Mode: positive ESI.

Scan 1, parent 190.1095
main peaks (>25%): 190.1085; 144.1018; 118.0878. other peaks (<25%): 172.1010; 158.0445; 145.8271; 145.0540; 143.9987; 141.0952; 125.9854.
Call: Ion formula C8H16NO4+; adduct and structure open. Class: Carboxylic acids and derivatives. This scan alone may not settle the call. RT 119 s.

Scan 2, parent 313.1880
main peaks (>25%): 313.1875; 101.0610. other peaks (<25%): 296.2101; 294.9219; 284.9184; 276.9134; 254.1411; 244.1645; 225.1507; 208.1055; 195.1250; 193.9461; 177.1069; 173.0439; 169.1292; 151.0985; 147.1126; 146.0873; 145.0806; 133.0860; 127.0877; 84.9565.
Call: Ion formula C13H29O8+; adduct and structure open. This scan alone may not settle the call. RT 111 s.

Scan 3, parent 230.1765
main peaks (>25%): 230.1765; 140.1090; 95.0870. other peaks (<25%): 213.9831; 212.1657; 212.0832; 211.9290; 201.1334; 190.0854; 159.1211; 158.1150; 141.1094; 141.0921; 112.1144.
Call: Precursor loses H2O to 212.1657. Ion formula C12H24NO3+; adduct and structure open. This scan alone may not settle the call. RT 117 s.

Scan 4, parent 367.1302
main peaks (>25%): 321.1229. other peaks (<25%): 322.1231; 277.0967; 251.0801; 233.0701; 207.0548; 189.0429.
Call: Precursor loses CH2O2 to 321.1229. Formula candidates: C20H19N2O5+ 0.81. The first would be C20H18N2O5 as [M+H]+. If C20H19N2O5+: main product ions: 321.1229 C19H17N2O3+, 277.0967 C17H13N2O2+, 251.0801 C15H11N2O2+, 233.0701 C15H9N2O+, 207.0548 C13H7N2O+. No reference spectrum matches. RT 124 s.

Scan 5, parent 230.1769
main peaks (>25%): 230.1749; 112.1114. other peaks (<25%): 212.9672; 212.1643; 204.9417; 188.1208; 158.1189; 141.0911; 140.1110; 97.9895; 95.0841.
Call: Assigned ions: 212.1643 C12H22NO2+, 158.1189 C8H16NO2+, 112.1114 C7H14N+. Likely formula C12H23NO3 ([M+H]+, ion C12H24NO3+). Class: Carboxylic acids and derivatives. RT 114 s.

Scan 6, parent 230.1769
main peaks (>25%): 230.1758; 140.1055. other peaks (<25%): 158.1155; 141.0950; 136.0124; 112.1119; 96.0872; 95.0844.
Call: Assigned ions: 140.1055 C8H14NO+, 112.1119 C7H14N+, 95.0844 C7H11+. Likely formula C12H23NO3 ([M+H]+, ion C12H24NO3+). RT 118 s.

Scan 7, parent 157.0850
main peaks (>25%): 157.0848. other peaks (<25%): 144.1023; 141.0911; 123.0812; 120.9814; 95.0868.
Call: Ion formula probably C8H13O3+. This scan alone may not settle the call. RT 120 s.

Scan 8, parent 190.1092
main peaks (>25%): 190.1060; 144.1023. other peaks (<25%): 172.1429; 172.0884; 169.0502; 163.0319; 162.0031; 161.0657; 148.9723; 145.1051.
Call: Precursor loses CH2O2 to 144.1023. Ion formula C8H16NO4+; adduct and structure open. Class: Carboxylic acids and derivatives. This scan alone may not settle the call. RT 123 s.

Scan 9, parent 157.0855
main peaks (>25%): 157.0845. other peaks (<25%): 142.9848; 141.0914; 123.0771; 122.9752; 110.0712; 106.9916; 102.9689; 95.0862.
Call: Ion formula probably C6H14NaO3+. This scan alone may not settle the call. RT 115 s.

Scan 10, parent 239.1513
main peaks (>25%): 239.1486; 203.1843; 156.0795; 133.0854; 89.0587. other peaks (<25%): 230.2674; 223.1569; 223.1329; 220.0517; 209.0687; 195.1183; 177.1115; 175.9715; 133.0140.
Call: Ion formula C10H23O6+; adduct and structure open. This scan alone may not settle the call. RT 115 s.

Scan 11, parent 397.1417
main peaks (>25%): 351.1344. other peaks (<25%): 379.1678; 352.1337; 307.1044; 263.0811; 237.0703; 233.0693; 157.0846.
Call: Precursor loses CH2O2 to 351.1344. Formula candidates: C18H25N2O6S+ 0.25. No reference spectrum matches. RT 113 s.

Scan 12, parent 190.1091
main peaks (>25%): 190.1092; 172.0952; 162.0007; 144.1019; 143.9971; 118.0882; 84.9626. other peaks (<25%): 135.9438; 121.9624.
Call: Ion formula C8H16NO4+; adduct and structure open. Class: Carboxylic acids and derivatives. This scan alone may not settle the call. RT 120 s.

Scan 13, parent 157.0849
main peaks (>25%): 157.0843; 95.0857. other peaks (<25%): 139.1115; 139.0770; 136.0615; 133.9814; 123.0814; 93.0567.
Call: Ion formula probably C6H14NaO3+. This scan alone may not settle the call. RT 118 s.

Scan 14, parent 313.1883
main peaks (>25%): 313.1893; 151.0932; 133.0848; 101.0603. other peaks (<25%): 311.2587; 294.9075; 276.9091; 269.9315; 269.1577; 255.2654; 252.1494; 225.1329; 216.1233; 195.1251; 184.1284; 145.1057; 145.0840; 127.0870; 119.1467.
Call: Ion formula C13H29O8+; adduct and structure open. This scan alone may not settle the call. RT 113 s.

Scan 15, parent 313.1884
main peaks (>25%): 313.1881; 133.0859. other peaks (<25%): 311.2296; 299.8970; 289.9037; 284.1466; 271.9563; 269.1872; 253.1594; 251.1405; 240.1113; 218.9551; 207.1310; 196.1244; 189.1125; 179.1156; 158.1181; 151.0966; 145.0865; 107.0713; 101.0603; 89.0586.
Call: Ion formula C13H29O8+; adduct and structure open. This scan alone may not settle the call. RT 114 s.

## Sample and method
Species: Homo sapiens
Mass spectrometer: maXis
Sample: method: C18 reverse phase, ESI positive, maXis; extract: ethanol-water 1:1; material: facial skin swab; clinical group: healthy
Title: Shiseido skin samples
Tags: skin, beauty products
